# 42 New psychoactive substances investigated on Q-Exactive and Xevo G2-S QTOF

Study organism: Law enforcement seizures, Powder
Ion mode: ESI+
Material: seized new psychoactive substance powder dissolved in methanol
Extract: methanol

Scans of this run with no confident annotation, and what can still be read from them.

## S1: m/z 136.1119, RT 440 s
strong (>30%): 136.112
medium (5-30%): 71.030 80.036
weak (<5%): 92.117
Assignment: Ion formula C9H14N+; adduct and structure open. A better scan would help confirm this.

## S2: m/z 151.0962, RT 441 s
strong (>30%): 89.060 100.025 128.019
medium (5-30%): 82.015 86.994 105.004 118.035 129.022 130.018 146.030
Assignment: Ion formula C6H15O4+; adduct and structure open. Some main peaks are unassigned, so the spectrum may be mixed.

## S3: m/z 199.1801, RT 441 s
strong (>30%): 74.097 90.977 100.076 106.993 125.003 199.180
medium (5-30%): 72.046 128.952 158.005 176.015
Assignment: C11H23N2O+; most likely C11H22N2O as [M+H]+. No structure assigned.

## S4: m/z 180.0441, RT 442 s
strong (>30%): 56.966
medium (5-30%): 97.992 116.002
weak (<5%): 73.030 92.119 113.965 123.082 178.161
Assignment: Probably not a sample metabolite as such: calcium adduct ion, CaC6H10N3O+.

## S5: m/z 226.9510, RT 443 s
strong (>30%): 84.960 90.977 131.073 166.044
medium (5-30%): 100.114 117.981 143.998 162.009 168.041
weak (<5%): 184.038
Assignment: Likely inorganic or metal-containing ion. A better scan would help confirm this.

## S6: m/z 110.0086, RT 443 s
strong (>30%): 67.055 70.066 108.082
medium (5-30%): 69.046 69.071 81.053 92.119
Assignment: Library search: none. No formula scored well.

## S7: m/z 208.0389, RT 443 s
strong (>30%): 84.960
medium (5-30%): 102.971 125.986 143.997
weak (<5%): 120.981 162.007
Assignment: Probably not a sample metabolite as such: calcium adduct ion, CaC7H10N3O2+.

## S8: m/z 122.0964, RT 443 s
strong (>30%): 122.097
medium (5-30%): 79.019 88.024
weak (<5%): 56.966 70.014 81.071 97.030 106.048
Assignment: Ion formula C8H12N+; adduct and structure open. A better scan would help confirm this.
